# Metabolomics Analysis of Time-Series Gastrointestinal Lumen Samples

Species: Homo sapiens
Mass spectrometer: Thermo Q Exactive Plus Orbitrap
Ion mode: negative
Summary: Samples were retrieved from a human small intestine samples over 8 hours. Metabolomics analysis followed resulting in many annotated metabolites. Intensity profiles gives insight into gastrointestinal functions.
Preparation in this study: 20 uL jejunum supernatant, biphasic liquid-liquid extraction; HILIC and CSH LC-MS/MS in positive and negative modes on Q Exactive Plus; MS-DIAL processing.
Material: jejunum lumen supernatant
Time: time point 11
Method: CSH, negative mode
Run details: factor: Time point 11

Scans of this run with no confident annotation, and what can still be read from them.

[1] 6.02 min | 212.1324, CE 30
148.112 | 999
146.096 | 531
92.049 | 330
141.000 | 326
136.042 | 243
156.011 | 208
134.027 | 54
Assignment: Unassigned. The spectrum may be mixed.

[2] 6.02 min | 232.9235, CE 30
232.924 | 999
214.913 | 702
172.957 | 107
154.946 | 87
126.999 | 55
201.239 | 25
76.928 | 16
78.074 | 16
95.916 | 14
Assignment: Likely inorganic or metal-containing ion.

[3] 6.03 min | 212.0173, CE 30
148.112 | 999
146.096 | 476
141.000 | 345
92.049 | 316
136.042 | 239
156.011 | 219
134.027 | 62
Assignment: Unknown. The spectrum may be mixed.

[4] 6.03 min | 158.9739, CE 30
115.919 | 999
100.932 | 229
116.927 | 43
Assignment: Likely inorganic or metal-containing ion.

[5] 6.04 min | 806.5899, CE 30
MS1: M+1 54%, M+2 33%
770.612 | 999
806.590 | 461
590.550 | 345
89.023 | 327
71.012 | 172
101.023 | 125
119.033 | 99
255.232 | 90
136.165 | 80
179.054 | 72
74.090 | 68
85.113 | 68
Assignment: Probably HexCer 38:1;O3, C44H85NO9, as [M+Cl]-. This ion alone may not settle the call.
Peak assignments: 89.023 = C3H5O3-; 101.023 = C4H5O3-; 119.033 = C4H7O4-; 255.232 = C16H31O2-; 770.612 = C44H84NO9-; 806.590 = precursor

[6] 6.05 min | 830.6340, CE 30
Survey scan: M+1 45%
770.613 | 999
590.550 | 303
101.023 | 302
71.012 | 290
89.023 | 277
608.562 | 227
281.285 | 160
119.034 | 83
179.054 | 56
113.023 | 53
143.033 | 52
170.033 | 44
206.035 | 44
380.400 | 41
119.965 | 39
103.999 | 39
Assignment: The ion is C46H88NO11-.

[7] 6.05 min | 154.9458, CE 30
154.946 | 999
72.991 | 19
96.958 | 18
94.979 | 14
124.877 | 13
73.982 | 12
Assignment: Likely inorganic or metal-containing ion.

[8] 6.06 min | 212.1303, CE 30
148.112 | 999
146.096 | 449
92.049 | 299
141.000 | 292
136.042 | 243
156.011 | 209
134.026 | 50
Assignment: Unassigned. The spectrum may be mixed.
